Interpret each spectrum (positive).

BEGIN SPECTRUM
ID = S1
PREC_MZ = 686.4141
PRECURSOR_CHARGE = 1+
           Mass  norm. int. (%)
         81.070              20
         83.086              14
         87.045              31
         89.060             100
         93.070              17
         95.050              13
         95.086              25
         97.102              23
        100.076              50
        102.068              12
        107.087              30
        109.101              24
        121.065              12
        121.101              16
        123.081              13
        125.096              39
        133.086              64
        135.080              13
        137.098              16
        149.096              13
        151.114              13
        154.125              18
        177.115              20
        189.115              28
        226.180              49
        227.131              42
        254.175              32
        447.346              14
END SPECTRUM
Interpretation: Fragments with one fitting formula: 149.096 C10H13O+, 135.080 C9H11O+, 125.096 C8H13O+, 123.081 C8H11O+, 121.101 C9H13+, 121.065 C8H9O+, 109.101 C8H13+, 100.076 C5H10NO+, 97.102 C7H13+, 95.086 C7H11+, 95.050 C6H7O+, 93.070 C7H9+, 89.060 C4H9O2+, 87.045 C4H7O2+, 83.086 C6H11+, 81.070 C6H9+. Possible markers: 89.060 (polyethylene glycol unit). Observed at 5.1 min.

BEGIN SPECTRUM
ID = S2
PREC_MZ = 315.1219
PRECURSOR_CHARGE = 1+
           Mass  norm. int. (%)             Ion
        105.034              19        C7H5O+
        106.037               2
        134.117               1
        149.060             100       C9H9O2+
        150.063              12
        158.190               1
        186.221               2
        187.111              26      C13H15O+
        188.115               4
        199.111               2
        213.127               1
        227.143               2
        269.189               2
END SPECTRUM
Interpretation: Likely Diethylene glycol dibenzoate, O=C(OCCOCCOC(=O)c1ccccc1)c1ccccc1 or a close isomer (C18H18O5, [M+H]+). Observed at 5.2 min.
Chance of each structure for C18H18O5 [M+H]+: Diethylene glycol dibenzoate, O=C(OCCOCCOC(=O)c1ccccc1)c1ccccc1 41%; something else 59%

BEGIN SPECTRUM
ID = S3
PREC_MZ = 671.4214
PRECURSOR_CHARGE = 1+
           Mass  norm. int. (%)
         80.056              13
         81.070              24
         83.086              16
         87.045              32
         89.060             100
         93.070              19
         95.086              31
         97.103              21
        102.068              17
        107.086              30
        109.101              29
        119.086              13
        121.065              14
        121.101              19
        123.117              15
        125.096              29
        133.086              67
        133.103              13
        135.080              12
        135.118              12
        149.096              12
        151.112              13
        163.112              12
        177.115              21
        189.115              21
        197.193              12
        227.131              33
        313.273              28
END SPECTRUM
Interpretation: Fragments with one fitting formula: 163.112 C11H15O+, 151.112 C10H15O+, 149.096 C10H13O+, 135.080 C9H11O+, 125.096 C8H13O+, 123.117 C9H15+, 121.101 C9H13+, 121.065 C8H9O+, 119.086 C9H11+, 109.101 C8H13+, 107.086 C8H11+, 95.086 C7H11+, 93.070 C7H9+, 89.060 C4H9O2+, 87.045 C4H7O2+, 83.086 C6H11+, 81.070 C6H9+. Possible markers: 89.060 (polyethylene glycol unit). Observed at 5.2 min.

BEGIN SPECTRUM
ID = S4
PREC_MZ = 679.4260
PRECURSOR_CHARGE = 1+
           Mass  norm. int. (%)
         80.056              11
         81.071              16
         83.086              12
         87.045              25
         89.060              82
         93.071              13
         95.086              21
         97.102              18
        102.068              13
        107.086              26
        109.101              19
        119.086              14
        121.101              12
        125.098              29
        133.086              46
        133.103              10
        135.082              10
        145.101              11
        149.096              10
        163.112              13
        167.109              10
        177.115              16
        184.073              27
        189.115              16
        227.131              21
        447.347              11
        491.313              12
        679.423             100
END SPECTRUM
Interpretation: Fragments with one fitting formula: 149.096 C10H13O+, 145.101 C11H13+, 121.101 C9H13+, 119.086 C9H11+, 109.101 C8H13+, 107.086 C8H11+, 97.102 C7H13+, 95.086 C7H11+, 89.060 C4H9O2+, 87.045 C4H7O2+, 83.086 C6H11+. Possible markers: 89.060 (polyethylene glycol unit). Observed at 5.2 min.

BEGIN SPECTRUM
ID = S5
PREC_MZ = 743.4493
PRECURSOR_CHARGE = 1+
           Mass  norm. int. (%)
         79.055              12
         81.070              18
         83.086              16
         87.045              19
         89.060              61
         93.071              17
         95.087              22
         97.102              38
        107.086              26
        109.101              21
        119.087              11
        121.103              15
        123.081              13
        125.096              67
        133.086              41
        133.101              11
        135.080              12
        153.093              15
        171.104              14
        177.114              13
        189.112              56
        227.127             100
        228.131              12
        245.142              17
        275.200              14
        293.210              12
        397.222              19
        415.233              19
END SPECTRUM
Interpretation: Fragments with one fitting formula: 135.080 C9H11O+, 125.096 C8H13O+, 123.081 C8H11O+, 109.101 C8H13+, 107.086 C8H11+, 97.102 C7H13+, 89.060 C4H9O2+, 87.045 C4H7O2+, 83.086 C6H11+, 81.070 C6H9+, 79.055 C6H7+. Possible markers: 89.060 (polyethylene glycol unit). Observed at 5.2 min.

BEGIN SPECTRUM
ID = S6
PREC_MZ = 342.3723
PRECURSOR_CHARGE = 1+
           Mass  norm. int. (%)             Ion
         81.070               1         C6H9+
         83.086              15        C6H11+
         84.089               1
         85.065               1
         85.102               1
         89.060               1
         93.070               1
         95.086               2        C7H11+
         97.102               8        C7H13+
         98.105               1
         99.081               1
        109.101               1
        111.117               1
        115.087               2
        121.101               1
        125.096               1
        155.143               1      C10H19O+
        156.146               1
        186.221              32      C12H28N+
        187.225               5
        240.232               1
        254.248               1
        255.231               8
        282.279              11
        283.282               2
        326.305               2
        342.372             100 C22H48NO+ precursor
END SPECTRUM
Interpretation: Tentative composition C22H48NO+. This spectrum alone may not be enough to confirm it. Observed at 5.2 min.

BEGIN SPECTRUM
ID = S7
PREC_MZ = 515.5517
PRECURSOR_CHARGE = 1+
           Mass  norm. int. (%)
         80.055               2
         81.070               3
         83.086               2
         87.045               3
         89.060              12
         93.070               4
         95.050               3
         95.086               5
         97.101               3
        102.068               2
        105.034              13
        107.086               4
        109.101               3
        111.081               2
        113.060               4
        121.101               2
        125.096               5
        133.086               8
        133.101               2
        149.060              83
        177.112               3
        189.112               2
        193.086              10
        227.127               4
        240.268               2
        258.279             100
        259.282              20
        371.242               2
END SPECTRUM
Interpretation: The ion at 258.279 would be the monomer if this is a proton-bound dimer. Fragments with one fitting formula: 89.060 C4H9O2+. Observed at 5.2 min.

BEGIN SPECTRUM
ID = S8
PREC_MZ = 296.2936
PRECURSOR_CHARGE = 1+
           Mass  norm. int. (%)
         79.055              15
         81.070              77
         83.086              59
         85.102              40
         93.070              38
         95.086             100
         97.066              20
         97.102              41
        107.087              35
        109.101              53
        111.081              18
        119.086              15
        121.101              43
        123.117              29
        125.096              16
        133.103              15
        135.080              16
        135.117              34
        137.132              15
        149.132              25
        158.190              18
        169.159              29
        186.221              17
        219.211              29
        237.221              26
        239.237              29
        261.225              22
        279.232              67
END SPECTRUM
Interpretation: Mass differences fit C3H9N to 237.221. Fragments with one fitting formula: 158.190 C10H24N+, 137.132 C10H17+, 125.096 C8H13O+, 123.117 C9H15+, 111.081 C7H11O+, 109.101 C8H13+, 97.102 C7H13+, 95.086 C7H11+, 93.070 C7H9+, 85.102 C6H13+, 83.086 C6H11+, 81.070 C6H9+, 79.055 C6H7+. Observed at 5.2 min.

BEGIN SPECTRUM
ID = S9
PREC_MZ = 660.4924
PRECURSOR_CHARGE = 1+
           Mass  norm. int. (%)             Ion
         81.070               3
         83.086               5        C6H11+
         85.102              19        C6H13+
         87.045              12       C4H7O2+
         89.060             100       C4H9O2+
         90.063               4
         93.070               3
         95.086               5        C7H11+
         97.102               4        C7H13+
        107.086               5        C8H11+
        109.101               4        C8H13+
        117.091               9      C6H13O2+
        119.086               3
        121.101               3
        125.096               5       C8H13O+
        131.070               4
        133.086              55
        134.089               4
        135.117               3
        141.164               3
        177.112              20      C8H17O4+
        189.112               3
        221.137               4
        227.127               5
        229.216               7     C14H29O2+
        273.242               4     C16H33O3+
        447.347               4
        643.468               3
END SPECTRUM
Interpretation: Tentatively CCCCCCCCCCOCCOCCOCCOCCOCCOCCOCCOCCOCCOCCOCCO or a related isomer (C32H66O12, [M+NH4]+). Likely class: Organooxygen compounds. Observed at 5.2 min.
Chance of each structure for C32H66O12 [M+NH4]+: CCCCCCCCCCOCCOCCOCCOCCOCCOCCOCCOCCOCCOCCOCCO 57%; something else 43%

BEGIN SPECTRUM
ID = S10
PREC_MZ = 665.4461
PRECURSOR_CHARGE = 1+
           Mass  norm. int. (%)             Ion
         80.055               2
         81.070               2         C6H9+
         83.086               1        C6H11+
         87.045               4       C4H7O2+
         89.060              13       C4H9O2+
         93.070               2         C7H9+
         95.086               2        C7H11+
         97.102               2        C7H13+
        102.068               2
        105.071               1
        107.086               3        C8H11+
        109.101               2        C8H13+
        119.086               2        C9H11+
        121.103               1
        123.081               1       C8H11O+
        124.081               1
        125.096               2       C8H13O+
        133.086               8
        133.103               1
        149.096               1      C10H13O+
        163.112               1      C11H15O+
        177.112               3      C8H17O4+
        184.076               2
        189.114               1
        227.131               2
        355.152               2
        447.347               1
        665.444             100 C32H66NaO12+ precursor
END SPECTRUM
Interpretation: C32H66NaO12+; most likely C32H66O12 as [M+Na]+. No structure assigned. Another ion of the same compound would help confirm this. Observed at 5.2 min.

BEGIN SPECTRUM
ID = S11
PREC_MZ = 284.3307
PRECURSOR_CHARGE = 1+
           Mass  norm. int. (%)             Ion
         81.071               5
         83.086               3        C6H11+
         85.066               2
         85.102               2        C6H13+
         93.071               2
         95.086               7
         97.065               2
         97.101               2        C7H13+
         99.081               1
        104.071               2
        107.086               2
        109.103               4
        119.086               1
        121.101               2
        123.117               2
        130.161               1
        133.101               2
        158.190              32      C10H24N+
        159.194               4
        186.222              24      C12H28N+
        187.225               4
        197.135               1
        203.179               2
        211.205               4
        221.190               1
        240.231               2
        251.204               2
        284.331             100 C19H42N+ precursor
END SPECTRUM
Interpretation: Tentative composition C19H42N+. Observed at 5.2 min.

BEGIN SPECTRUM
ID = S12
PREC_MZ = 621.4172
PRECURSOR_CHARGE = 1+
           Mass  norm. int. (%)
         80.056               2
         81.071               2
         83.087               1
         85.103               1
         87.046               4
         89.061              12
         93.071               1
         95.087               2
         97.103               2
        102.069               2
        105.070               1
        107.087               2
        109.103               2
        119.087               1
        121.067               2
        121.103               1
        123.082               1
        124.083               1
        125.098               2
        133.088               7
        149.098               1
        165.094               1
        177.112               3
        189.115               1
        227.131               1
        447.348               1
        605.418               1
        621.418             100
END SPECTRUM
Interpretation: Ion formula C30H62NaO11+; adduct and structure open. Another ion of the same compound would help confirm this. Observed at 5.2 min.

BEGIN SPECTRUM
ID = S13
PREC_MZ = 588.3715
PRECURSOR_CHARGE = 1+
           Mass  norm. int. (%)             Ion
         80.056              16
         81.070              14         C6H9+
         83.086              17        C6H11+
         85.102              13        C6H13+
         87.045              29       C4H7O2+
         89.060             100       C4H9O2+
         93.070              17         C7H9+
         95.087              16
         97.102              31        C7H13+
        102.068              15
        107.087              17
        109.101              63        C8H13+
        119.086              13        C9H11+
        121.065              21        C8H9O+
        125.096              53       C8H13O+
        133.086              57
        171.102              12      C9H15O3+
        173.117              21      C9H17O3+
        177.112              18      C8H17O4+
        189.112              49      C9H17O4+
        227.127              90     C12H19O4+
        228.131              15
        381.227              25     C21H33O6+
        383.243              35     C21H35O6+
        399.237              63     C21H35O7+
        400.241              19
        553.336              26     C30H49O9+
        554.339              13
END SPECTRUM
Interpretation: Tentative composition C30H54NO10+. Observed at 5.2 min.

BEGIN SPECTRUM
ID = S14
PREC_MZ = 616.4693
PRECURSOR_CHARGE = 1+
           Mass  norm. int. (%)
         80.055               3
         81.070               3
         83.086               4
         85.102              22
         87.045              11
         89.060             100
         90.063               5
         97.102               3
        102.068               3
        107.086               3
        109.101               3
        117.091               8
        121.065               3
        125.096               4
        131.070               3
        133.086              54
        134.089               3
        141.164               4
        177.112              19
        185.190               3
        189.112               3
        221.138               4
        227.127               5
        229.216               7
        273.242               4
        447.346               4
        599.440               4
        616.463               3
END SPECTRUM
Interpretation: Fragments with one fitting formula: 117.091 C6H13O2+, 89.060 C4H9O2+, 87.045 C4H7O2+, 85.102 C6H13+. Possible markers: 89.060 (polyethylene glycol unit). Observed at 5.2 min.

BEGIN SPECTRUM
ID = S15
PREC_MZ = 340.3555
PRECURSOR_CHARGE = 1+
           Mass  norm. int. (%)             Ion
         81.070               7         C6H9+
         83.086              11        C6H11+
         85.065               5        C5H9O+
         91.055              10
         92.058               1
         93.070               2
         95.086               9        C7H11+
         97.065               1
         97.102               8        C7H13+
         99.081              15       C6H11O+
        101.060               2
        107.086               2
        109.101               4        C8H13+
        111.117               2
        115.087               2
        119.086               1
        121.101               3        C9H13+
        123.117               2
        133.101               2
        135.117               1
        137.132               1
        155.143              62      C10H19O+
        156.146               8
        186.221              24      C12H28N+
        248.195               3
        305.247               2
        323.257               3
        340.357             100 C22H46NO+ precursor
END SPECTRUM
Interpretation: C22H46NO+; most likely C22H46NO as [M]+. No structure assigned. Observed at 5.2 min.
Chance of each structure for C22H46NO [M]+: CCCCCCCCCC[N+](C)(C)CCCCCCCCC(C)=O (in silico) 21%; something else 79%

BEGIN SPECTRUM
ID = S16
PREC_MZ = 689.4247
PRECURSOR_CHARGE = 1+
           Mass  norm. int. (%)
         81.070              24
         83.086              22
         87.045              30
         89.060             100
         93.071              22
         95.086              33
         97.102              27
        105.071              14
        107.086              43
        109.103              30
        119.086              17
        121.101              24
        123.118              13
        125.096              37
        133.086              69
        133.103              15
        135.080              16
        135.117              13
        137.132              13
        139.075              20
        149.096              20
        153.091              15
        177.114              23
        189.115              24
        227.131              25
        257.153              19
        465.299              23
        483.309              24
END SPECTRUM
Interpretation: Fragments with one fitting formula: 149.096 C10H13O+, 137.132 C10H17+, 135.117 C10H15+, 135.080 C9H11O+, 125.096 C8H13O+, 121.101 C9H13+, 119.086 C9H11+, 107.086 C8H11+, 97.102 C7H13+, 95.086 C7H11+, 89.060 C4H9O2+, 87.045 C4H7O2+, 83.086 C6H11+, 81.070 C6H9+. Possible markers: 89.060 (polyethylene glycol unit). Observed at 5.2 min.

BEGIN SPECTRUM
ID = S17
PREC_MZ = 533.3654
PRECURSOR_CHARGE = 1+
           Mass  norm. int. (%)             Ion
         80.055               2
         81.070               2         C6H9+
         83.086               1        C6H11+
         85.102               3        C6H13+
         87.045               3       C4H7O2+
         89.060              15       C4H9O2+
         93.070               2         C7H9+
         95.086               2        C7H11+
         97.102               1        C7H13+
        102.068               2
        107.086               1        C8H11+
        109.101               1        C8H13+
        119.086               1        C9H11+
        121.065               3        C8H9O+
        121.101               1        C9H13+
        124.081               1
        125.096               2       C8H13O+
        133.086               9
        149.060               4       C9H9O2+
        165.091               1     C10H13O2+
        177.112               3      C8H17O4+
        189.112               1      C9H17O4+
        193.086               1     C11H13O3+
        227.127               1     C12H19O4+
        245.226               1       C18H29+
        263.237               2      C18H31O+
        447.346               1
        533.366             100 C26H54NaO9+ precursor
END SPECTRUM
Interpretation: Tentatively CCCCCCCCCCOCCOCCOCCOCCOCCOCCOCCOCCO or a related isomer (C26H54O9, [M+Na]+). Another ion of the same compound would help confirm this. Observed at 5.2 min.

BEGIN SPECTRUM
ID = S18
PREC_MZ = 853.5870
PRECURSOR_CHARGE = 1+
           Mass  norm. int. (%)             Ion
         81.070               2         C6H9+
         85.102               2        C6H13+
         87.045               8       C4H7O2+
         89.060              22       C4H9O2+
         91.055               3         C7H7+
         93.071               2
         95.049               2        C6H7O+
         95.086               2        C7H11+
        107.086               2        C8H11+
        109.101               2        C8H13+
        117.091               2      C6H13O2+
        121.065               3        C8H9O+
        121.101               2        C9H13+
        125.096               3       C8H13O+
        131.070               2      C6H11O3+
        133.086              13
        135.081               2       C9H11O+
        147.082               2
        149.096               2      C10H13O+
        165.091               2     C10H13O2+
        177.112               4      C8H17O4+
        184.073               2
        227.131               3
        247.205               2      C17H27O+
        291.236               2
        304.299               4
        447.346               2
        853.586             100 C42H86NaO15+ precursor
END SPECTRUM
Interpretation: Tentatively CC(O)COC(C)COC(C)COC(C)COC(C)COC(C)COC(C)COC(C)COC(C)COC(C)COC(C)COC(C)COC(C)COC(C)CO (C42H86O15, [M+Na]+). Another ion of the same compound would help confirm this. Observed at 5.3 min.

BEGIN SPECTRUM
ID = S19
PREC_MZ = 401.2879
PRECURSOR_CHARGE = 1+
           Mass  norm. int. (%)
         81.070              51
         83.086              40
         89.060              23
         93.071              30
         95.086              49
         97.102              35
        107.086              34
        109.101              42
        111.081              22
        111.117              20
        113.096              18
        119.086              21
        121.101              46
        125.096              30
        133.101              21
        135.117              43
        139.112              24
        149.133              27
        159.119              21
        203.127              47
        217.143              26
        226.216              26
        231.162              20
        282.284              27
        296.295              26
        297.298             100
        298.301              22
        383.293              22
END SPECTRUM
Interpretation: Fragments with one fitting formula: 149.133 C11H17+, 139.112 C9H15O+, 135.117 C10H15+, 125.096 C8H13O+, 121.101 C9H13+, 119.086 C9H11+, 113.096 C7H13O+, 111.117 C8H15+, 111.081 C7H11O+, 109.101 C8H13+, 107.086 C8H11+, 97.102 C7H13+, 95.086 C7H11+, 89.060 C4H9O2+, 83.086 C6H11+, 81.070 C6H9+. Possible markers: 89.060 (polyethylene glycol unit). Observed at 5.3 min.

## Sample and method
Source given for the study: environmental samples
MS platform: Q Exactive
Study design: Samples were analyzed by untargeted data-dependent MS/MS to profile the chemicals of the indoor habitat. The runs include blanks and a QC, and no treatment comparison is designed.
Setting: roommates apartment
Material: surface swab
Extract: 50% ethanol swab
Dataset: MS Human Habitat Group 4
MassIVE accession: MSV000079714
